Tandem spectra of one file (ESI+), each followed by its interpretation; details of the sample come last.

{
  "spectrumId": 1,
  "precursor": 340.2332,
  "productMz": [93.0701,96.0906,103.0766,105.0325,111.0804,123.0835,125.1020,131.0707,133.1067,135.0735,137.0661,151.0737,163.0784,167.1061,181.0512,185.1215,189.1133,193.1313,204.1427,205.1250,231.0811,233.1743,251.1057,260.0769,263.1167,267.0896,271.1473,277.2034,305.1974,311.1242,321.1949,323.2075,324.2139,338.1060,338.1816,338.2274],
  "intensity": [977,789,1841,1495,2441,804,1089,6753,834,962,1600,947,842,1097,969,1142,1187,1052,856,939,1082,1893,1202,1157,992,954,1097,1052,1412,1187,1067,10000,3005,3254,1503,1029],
  "assignment": ["C7H9+","","","C7H5O+","C7H11O+","","","C6H11O3+","","","","","","C10H15O2+","","","","","","","","C12H25O4+","","","","","","","C15H29O6+ loss of H2O + NH3","","","C15H31O7+ loss of NH3","","","",""]
}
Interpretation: Ion C15H34NO7+, likely [M+NH4]+ of C15H30O7; structure open. A better scan would help confirm this. Estimated probability 0.88. Eluted at 212 s.
Candidates for C15H30O7 [M+NH4]+, with the chance of each: CC(O)COC(C)COC(C)COC(C)COC(C)C(=O)O (in silico) 0.15 | other 0.85

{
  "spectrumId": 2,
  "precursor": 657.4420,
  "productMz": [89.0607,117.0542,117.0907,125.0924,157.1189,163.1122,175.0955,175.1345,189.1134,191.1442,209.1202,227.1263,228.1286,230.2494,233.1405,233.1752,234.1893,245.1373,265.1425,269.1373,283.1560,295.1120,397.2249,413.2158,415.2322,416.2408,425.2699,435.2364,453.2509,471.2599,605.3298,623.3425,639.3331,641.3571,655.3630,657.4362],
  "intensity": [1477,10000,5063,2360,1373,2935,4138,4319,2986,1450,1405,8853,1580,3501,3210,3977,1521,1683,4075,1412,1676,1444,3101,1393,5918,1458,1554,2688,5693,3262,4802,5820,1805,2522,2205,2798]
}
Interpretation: Tentative composition C32H65O13+. A better scan would help confirm this. Eluted at 321 s.

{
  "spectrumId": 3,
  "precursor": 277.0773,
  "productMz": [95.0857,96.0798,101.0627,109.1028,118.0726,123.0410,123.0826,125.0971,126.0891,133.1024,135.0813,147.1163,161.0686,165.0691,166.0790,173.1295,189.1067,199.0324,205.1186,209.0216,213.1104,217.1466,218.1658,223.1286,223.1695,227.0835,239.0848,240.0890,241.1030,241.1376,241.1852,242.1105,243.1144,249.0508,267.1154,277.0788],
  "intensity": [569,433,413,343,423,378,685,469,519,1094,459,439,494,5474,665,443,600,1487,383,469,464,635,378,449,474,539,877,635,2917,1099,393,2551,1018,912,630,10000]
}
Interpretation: Tentative composition C19H14Cl+. A better scan would help confirm this. Eluted at 272 s.

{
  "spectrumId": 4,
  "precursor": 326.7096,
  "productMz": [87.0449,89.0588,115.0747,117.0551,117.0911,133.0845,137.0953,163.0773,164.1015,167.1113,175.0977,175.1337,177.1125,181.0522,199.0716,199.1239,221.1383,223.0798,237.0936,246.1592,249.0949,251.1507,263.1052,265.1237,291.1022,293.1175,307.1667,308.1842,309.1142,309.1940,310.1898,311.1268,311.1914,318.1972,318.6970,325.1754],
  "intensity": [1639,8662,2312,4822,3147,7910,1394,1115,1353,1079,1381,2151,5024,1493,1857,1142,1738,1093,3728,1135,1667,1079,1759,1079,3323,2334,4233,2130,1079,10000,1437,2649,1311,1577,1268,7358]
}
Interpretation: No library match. Formula: undetermined. Fragments with one fitting formula: 117.0551 C5H9O3+, 89.0588 C4H9O2+, 87.0449 C4H7O2+. Commonly read as 89.0588 (polyethylene glycol unit), though other structures fit. Eluted at 191 s.

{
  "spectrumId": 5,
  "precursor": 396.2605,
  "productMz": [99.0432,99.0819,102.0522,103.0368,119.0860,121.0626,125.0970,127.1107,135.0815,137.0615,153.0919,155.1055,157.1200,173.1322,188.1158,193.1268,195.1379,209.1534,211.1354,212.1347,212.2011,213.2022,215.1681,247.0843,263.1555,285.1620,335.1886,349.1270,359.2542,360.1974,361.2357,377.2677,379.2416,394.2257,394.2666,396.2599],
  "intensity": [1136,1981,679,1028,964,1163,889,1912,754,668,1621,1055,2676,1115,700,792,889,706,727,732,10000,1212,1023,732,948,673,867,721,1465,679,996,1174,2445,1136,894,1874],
  "assignment": ["C5H7O2+","","","","C9H11+","","C8H13O+","C8H15O+","C9H11O+","","C9H13O2+","C9H15O2+","","C13H17+","","","C12H19O2+","C13H21O2+","","","C13H26NO+","","C15H21N+•","","","","","","","","","","","","","C18H38NO8+ (precursor)"]
}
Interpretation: Tentative composition C18H38NO8+. A better scan would help confirm this. Estimated probability 0.83. Eluted at 252 s.

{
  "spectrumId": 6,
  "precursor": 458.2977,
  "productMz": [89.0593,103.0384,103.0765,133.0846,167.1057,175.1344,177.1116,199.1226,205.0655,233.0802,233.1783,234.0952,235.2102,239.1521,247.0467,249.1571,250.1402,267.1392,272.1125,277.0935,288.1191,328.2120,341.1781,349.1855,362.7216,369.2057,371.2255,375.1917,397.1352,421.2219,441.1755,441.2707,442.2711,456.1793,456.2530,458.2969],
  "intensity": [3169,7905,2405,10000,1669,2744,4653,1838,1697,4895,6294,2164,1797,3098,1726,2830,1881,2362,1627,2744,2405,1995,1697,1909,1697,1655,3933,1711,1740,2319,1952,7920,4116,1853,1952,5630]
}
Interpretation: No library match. Candidate ion formulas, none certain: C20H44NO10+ 0.21. Neutral losses: NH3 to 441.2707. Fragments with one fitting formula: 103.0765 C5H11O2+, 103.0384 C4H7O3+, 89.0593 C4H9O2+. Commonly read as 89.0593 (polyethylene glycol unit), though other structures fit. Eluted at 212 s.

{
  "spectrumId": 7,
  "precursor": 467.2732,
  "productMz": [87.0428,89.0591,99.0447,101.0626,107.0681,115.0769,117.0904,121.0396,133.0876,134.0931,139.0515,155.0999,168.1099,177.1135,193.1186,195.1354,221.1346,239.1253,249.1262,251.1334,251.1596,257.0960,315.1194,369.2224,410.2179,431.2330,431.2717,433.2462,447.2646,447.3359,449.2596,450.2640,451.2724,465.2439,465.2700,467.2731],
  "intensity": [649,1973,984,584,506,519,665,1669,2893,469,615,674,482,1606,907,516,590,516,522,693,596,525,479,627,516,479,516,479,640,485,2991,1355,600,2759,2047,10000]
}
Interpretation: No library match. Formula: undetermined. Neutral losses: HF to 447.2646. Fragments with one fitting formula: 99.0447 C5H7O2+, 89.0591 C4H9O2+, 87.0428 C4H7O2+. Commonly read as 89.0591 (polyethylene glycol unit), though other structures fit. Eluted at 267 s.

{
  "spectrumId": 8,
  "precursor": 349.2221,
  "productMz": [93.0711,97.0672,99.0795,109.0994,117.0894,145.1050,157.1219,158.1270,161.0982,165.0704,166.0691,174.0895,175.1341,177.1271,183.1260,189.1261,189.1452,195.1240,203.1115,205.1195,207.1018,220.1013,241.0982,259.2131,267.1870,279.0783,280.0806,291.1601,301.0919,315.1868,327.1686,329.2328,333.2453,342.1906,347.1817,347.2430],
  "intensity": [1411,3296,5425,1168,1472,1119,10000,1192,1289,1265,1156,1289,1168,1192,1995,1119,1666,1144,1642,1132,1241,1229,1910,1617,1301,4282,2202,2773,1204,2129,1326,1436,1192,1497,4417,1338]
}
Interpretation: Ion formula C17H33O7+; adduct and structure open. This ion alone may not settle the call. Much of the strong signal is not assigned to this ion. Eluted at 271 s.

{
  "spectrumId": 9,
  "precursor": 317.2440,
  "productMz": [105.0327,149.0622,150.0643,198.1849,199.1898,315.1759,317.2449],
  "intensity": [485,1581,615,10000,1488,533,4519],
  "assignment": ["C7H5O+","","","C12H24NO+ (*CCNC(=O)CCCCCCCCC)","","","C16H33N2O4+ (precursor)"]
}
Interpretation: [M+H]+ of C16H32N2O4, probably 2-[2-(decanoylamino)ethyl-(2-hydroxyethyl)amino]acetic acid, CCCCCCCCCC(=O)NCCN(CCO)CC(=O)O. Class: Carboxylic acids and derivatives. Estimated probability 0.71. Eluted at 246 s.
Candidates for C16H32N2O4 [M+H]+, with the chance of each: 2-[2-(decanoylamino)ethyl-(2-hydroxyethyl)amino]acetic acid, CCCCCCCCCC(=O)NCCN(CCO)CC(=O)O 0.71 | other 0.29

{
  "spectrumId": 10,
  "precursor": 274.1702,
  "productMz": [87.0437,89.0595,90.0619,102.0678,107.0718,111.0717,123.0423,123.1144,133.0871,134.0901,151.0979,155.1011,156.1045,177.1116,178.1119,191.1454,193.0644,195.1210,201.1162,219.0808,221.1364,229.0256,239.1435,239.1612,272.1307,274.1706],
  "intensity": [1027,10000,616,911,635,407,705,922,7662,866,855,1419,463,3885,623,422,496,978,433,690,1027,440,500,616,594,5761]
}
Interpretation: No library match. Formula: undetermined. Eluted at 174 s.

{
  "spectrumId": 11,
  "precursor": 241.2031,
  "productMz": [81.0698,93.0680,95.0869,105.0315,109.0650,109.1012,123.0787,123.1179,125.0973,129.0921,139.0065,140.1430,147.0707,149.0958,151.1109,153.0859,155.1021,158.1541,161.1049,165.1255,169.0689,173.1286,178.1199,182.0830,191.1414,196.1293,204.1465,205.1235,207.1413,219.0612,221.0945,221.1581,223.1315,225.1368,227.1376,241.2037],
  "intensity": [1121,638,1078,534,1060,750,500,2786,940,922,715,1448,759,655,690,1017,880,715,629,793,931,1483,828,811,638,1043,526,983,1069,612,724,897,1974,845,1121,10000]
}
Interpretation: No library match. Formula: undetermined. Fragments with one fitting formula: 140.1430 C9H18N+. Eluted at 229 s.

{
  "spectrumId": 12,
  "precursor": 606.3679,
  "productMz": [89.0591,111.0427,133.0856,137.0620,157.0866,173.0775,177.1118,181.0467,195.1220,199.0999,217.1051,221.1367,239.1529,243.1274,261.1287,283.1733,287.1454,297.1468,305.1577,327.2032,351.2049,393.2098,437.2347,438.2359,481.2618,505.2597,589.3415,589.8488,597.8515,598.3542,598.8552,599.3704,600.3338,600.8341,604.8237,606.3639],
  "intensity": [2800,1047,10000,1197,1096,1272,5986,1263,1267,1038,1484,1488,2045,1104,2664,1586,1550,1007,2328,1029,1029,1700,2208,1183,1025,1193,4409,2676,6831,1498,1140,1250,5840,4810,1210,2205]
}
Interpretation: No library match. Formula: undetermined. Neutral losses: NH3 to 589.3415. Fragments with one fitting formula: 89.0591 C4H9O2+. Commonly read as 89.0591 (polyethylene glycol unit), though other structures fit. Eluted at 210 s.

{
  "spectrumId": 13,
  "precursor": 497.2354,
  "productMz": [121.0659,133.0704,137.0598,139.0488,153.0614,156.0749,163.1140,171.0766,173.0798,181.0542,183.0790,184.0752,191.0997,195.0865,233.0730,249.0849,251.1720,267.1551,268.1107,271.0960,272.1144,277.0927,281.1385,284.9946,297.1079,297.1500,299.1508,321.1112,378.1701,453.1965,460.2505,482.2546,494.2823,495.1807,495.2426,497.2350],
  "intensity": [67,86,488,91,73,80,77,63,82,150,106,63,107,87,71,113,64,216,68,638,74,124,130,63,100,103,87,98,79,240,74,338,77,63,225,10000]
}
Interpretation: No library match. Formula: undetermined. Fragments with one fitting formula: 121.0659 C8H9O+. Eluted at 162 s.

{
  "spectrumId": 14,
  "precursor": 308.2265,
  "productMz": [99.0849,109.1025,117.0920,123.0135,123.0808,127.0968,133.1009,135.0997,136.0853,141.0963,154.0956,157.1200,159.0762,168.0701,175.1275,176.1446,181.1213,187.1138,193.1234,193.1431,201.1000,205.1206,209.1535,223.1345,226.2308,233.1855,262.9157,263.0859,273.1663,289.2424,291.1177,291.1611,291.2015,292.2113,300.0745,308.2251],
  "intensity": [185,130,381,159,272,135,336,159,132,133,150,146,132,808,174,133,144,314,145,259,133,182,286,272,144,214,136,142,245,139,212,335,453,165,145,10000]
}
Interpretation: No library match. Formula: undetermined. Neutral losses: NH3 to 291.2015. Fragments with one fitting formula: 117.0920 C6H13O2+. Eluted at 252 s.

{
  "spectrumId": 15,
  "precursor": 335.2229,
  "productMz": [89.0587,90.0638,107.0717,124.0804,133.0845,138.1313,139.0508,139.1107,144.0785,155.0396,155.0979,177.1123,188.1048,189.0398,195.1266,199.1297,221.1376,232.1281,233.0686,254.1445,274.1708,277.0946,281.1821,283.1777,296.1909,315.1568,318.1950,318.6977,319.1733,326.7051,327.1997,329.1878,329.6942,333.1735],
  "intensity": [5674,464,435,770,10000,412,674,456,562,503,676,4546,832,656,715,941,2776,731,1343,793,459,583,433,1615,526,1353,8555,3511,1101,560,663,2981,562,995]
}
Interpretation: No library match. Formula: undetermined. Neutral losses: NH3 to 318.1950. Fragments with one fitting formula: 89.0587 C4H9O2+. Commonly read as 89.0587 (polyethylene glycol unit), though other structures fit. Eluted at 189 s.

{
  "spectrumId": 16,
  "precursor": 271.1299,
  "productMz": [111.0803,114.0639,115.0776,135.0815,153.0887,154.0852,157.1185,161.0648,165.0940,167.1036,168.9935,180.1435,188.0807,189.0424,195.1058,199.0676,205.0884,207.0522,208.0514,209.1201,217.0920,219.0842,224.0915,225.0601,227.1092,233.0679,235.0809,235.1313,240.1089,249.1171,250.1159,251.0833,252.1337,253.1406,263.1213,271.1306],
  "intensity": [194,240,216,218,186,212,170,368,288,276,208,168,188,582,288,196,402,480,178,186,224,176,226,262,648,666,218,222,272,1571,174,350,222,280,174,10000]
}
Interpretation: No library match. Formula: undetermined. Fragments with one fitting formula: 135.0815 C9H11O+. Eluted at 166 s.

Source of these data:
Species named by the depositors: Homo sapiens
MS platform: maXis
Preparation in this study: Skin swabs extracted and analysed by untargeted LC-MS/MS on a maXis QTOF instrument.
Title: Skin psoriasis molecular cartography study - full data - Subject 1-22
